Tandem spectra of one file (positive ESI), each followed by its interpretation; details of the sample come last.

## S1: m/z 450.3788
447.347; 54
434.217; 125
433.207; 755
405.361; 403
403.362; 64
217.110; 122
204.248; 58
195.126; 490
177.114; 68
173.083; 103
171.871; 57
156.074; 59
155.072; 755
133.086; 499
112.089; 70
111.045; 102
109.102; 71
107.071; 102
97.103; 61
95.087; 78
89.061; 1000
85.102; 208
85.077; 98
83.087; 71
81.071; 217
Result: Best ion formula, uncertain: C24H52NO6+. This spectrum alone may not be enough to confirm it. Retention 358 s.

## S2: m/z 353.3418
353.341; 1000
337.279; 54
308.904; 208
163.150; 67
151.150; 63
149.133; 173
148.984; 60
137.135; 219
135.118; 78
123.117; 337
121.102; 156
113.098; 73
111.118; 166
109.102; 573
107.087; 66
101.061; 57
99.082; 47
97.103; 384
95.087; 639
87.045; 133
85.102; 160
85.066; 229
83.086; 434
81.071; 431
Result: Fragments with one fitting formula: 149.133 C11H17+, 135.118 C10H15+, 123.117 C9H15+, 121.102 C9H13+, 111.118 C8H15+, 109.102 C8H13+, 107.087 C8H11+, 99.082 C6H11O+, 87.045 C4H7O2+, 85.102 C6H13+, 83.086 C6H11+, 81.071 C6H9+. Retention 359 s.

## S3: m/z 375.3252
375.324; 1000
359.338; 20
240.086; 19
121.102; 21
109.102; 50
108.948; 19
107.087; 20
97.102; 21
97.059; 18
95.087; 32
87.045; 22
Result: Likely formula C23H44O2 ([M+Na]+, ion C23H44NaO2+). This ion alone may not settle the call. Estimated probability 0.83. Retention 359 s.
Fragment ions: 375.324 C23H44NaO2+ precursor; 121.102 C9H13+; 109.102 C8H13+; 107.087 C8H11+; 97.102 C7H13+; 95.087 C7H11+; 87.045 C4H7O2+

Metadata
Mass spectrometer: Q-Exactive
Study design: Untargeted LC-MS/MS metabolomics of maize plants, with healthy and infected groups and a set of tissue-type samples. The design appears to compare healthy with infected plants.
Run type: blank
Method: Q-Exactive LC-MS/MS
Data set: 3D-Maize I
Tags: Maize, Metabolomics, LC-MS/MS
